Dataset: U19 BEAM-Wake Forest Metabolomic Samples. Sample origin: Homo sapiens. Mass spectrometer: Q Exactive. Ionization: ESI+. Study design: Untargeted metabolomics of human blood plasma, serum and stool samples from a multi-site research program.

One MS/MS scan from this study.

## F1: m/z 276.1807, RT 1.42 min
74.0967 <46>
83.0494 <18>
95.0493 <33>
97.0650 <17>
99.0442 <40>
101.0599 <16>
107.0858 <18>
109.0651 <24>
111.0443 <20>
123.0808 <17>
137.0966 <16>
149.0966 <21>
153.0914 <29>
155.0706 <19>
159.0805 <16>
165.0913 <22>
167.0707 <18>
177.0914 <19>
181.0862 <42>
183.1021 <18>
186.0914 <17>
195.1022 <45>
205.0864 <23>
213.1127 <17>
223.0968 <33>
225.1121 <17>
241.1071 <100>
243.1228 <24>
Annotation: Tentative composition C13H26NO5+. Confidence 0.78.
Peaks: 83.0494 C5H7O+; 95.0493 C6H7O+; 97.0650 C6H9O+; 99.0442 C5H7O2+; 101.0599 C5H9O2+; 107.0858 C8H11+; 109.0651 C7H9O+; 111.0443 C6H7O2+; 123.0808 C8H11O+; 137.0966 C9H13O+; 149.0966 C10H13O+; 159.0805 C11H11O+; 165.0913 C10H13O2+; 177.0914 C11H13O2+; 181.0862 C10H13O3+; 183.1021 C10H15O3+; 195.1022 C11H15O3+; 213.1127 C11H17O4+
